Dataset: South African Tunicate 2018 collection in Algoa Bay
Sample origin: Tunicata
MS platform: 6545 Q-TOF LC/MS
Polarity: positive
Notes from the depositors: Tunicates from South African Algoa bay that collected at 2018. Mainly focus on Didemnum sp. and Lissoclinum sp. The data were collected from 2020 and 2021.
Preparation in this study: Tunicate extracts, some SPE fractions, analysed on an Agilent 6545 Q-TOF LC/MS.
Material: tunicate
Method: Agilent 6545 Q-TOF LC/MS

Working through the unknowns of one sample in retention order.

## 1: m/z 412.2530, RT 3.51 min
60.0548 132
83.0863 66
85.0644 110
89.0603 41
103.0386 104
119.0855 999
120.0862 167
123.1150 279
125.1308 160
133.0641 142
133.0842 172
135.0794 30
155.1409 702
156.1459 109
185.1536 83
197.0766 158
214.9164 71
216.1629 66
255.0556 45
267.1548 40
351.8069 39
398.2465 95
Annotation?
Tentative composition C22H38NO4S+. A better scan would help confirm this. Some main peaks are unassigned, so the spectrum may be mixed.

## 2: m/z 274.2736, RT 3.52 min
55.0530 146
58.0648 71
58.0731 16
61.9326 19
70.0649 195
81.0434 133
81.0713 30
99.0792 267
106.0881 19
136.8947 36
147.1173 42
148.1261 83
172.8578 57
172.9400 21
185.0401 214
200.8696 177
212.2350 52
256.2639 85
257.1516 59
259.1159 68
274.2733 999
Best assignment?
Tentative composition C16H36NO2+.

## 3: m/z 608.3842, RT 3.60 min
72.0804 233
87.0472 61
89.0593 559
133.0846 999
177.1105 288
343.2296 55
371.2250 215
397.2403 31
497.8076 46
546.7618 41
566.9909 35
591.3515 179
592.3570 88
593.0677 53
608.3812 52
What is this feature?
Tentative composition C26H58NO14+. A better scan would help confirm this.

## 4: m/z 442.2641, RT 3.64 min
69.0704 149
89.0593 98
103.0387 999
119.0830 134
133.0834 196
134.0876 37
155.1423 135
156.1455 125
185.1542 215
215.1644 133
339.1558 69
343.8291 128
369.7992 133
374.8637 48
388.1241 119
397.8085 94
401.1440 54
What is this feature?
Formula candidates: C19H40NO10+, score 0.37. Small ions: 103.0387 C4H7O3+, 89.0593 C4H9O2+, 69.0704 C5H9+.

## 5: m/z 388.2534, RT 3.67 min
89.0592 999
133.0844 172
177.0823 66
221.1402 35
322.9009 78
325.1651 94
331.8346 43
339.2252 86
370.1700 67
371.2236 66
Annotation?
Likely Octaethylene glycol, OCCOCCOCCOCCOCCOCCOCCOCCO (C16H34O9, [M+NH4]+). Class: Organooxygen compounds. A better scan would help confirm this. Confidence 0.85.
Peaks: 89.0592 C4H9O2+ (*CCOCCO)
Candidates for C16H34O9 [M+NH4]+, with the chance of each: Octaethylene glycol, OCCOCCOCCOCCOCCOCCOCCOCCO 0.85 | none of these 0.15

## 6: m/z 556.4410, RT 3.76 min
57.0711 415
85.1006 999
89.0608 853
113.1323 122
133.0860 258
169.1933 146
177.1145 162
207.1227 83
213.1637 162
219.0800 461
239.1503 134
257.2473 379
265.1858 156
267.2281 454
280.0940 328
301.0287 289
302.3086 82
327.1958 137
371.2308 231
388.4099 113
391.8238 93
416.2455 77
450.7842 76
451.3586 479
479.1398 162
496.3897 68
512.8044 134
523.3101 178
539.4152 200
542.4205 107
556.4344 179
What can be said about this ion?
Likely formula C28H58O9 ([M+NH4]+, ion C28H62NO9+).

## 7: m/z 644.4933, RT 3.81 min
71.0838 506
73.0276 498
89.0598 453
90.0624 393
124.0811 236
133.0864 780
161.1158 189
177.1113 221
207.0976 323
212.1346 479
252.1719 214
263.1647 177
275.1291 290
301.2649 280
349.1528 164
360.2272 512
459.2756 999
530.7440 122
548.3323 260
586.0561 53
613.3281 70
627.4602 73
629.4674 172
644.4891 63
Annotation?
Likely formula C32H66O11 ([M+NH4]+, ion C32H70NO11+).

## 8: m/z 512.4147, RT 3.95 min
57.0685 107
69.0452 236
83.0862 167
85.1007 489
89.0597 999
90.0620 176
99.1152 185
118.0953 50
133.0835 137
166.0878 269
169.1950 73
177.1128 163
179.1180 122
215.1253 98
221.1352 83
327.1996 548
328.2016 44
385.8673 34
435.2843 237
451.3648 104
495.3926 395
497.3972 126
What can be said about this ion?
Likely formula C26H54O8 ([M+NH4]+, ion C26H58NO8+). Confidence 0.75.
Peaks: 83.0862 C6H11+ | 85.1007 C6H13+ | 89.0597 C4H9O2+ | 169.1950 C12H25+ | 177.1128 C8H17O4+ | 327.1996 C14H31O8+ | 451.3648 C24H51O7+
Candidates for C26H54O8 [M+NH4]+, with the chance of each: Dodecylheptaglycol, CCCCCCCCCCCCOCCOCCOCCOCCOCCOCCOCCO 0.38 | CCCCCCOCCOCCOCCOCCOCCOCCOCCOCCCCCC 0.03 | none of these 0.59

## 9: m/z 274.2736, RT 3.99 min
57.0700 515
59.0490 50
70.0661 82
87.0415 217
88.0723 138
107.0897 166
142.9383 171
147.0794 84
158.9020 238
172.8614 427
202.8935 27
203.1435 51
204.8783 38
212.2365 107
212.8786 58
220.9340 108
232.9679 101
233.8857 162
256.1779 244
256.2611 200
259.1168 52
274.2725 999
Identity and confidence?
Composition C16H36NO2+; not identified further. Some main peaks are unassigned, so the spectrum may be mixed.

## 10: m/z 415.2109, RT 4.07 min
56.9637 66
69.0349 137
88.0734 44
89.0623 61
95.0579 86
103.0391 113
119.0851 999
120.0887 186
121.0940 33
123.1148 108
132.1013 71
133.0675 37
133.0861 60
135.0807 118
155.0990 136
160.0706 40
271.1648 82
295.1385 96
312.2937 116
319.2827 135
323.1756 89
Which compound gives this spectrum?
Likely formula C24H30O6 ([M+H]+, ion C24H31O6+). Confidence 0.80.
Peaks: 103.0391 C4H7O3+ | 119.0851 C9H11+ | 135.0807 C9H11O+
Candidates for C24H30O6 [M+H]+, with the chance of each: Austinoneol, C=C1C2(C)CC3=C(C)C4(C=CC(=O)OC4(C)C)CCC3(C)C1(C(=O)OC)C(=O)C2O 0.13 | CCc1ccc(C2OC3COC(c4ccc(CC)cc4)OC3C(C(O)CO)O2)cc1 0.03 | none of these 0.84

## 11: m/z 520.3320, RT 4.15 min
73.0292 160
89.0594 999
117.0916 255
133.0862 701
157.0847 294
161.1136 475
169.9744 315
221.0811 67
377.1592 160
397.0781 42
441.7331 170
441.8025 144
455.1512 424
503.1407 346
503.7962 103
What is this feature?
Likely undecaethylene glycol, OCCOCCOCCOCCOCCOCCOCCOCCOCCOCCOCCO (C22H46O12, [M+NH4]+).

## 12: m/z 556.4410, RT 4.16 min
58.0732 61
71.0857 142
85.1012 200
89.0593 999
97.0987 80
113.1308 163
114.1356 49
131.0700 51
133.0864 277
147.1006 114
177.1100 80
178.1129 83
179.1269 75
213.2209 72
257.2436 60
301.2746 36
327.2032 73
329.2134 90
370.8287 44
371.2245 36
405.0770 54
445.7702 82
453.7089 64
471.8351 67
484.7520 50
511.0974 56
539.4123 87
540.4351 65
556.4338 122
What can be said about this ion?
[M+NH4]+ of C28H58O9; a weak lead is Octaethylene glycol monododecyl ether, CCCCCCCCCCCCOCCOCCOCCOCCOCCOCCOCCOCCO or something close to it. Confidence 0.52.
Peaks: 71.0857 C5H11+ | 85.1012 C6H13+ | 89.0593 C4H9O2+ | 131.0700 C6H11O3+ | 133.0864 C6H13O3+ | 147.1006 C7H15O3+ | 179.1269 C8H19O4+ | 213.2209 C14H29O+ | 539.4123 C28H59O9+
Candidates for C28H58O9 [M+NH4]+, with the chance of each: Octaethylene glycol monododecyl ether, CCCCCCCCCCCCOCCOCCOCCOCCOCCOCCOCCOCCO 0.52 | none of these 0.48

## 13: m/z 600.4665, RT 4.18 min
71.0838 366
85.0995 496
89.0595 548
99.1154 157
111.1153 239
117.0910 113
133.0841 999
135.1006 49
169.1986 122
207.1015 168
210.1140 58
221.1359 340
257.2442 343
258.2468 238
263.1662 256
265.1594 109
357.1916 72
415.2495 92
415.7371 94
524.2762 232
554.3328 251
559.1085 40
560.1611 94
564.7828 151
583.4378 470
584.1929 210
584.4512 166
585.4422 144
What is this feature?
Composition C30H66NO10+; not identified further. Some main peaks are unassigned, so the spectrum may be mixed.

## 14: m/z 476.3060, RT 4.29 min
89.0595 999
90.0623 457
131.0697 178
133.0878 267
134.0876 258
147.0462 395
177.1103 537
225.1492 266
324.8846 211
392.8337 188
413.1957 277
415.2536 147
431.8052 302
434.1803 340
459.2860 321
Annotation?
Tentative composition C20H46NO11+. Some main peaks are unassigned, so the spectrum may be mixed.

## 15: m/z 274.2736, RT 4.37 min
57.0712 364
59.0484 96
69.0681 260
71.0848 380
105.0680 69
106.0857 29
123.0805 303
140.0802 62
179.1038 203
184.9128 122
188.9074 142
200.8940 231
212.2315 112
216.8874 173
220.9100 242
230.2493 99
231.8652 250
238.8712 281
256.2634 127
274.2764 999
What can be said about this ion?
Mass differences fit H2O to 256.2634. Small ions: 106.0857 C4H12NO2+, 71.0848 C5H11+, 59.0484 C3H7O+.

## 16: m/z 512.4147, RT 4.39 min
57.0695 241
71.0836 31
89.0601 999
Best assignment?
Likely formula C26H54O8 ([M+NH4]+, ion C26H58NO8+). Confidence 0.71.
Peaks: 57.0695 C4H9+ | 89.0601 C4H9O2+
Candidates for C26H54O8 [M+NH4]+, with the chance of each: Dodecylheptaglycol, CCCCCCCCCCCCOCCOCCOCCOCCOCCOCCOCCO 0.26 | CCCCCCCCOCCOCCOCCOCCOCCOCCOCCOCCCC 0.04 | CC(C)(C)CCCOCCOCCOCCOCCOCCOCCOCCOCC(C)(C)C 0.03 | none of these 0.67
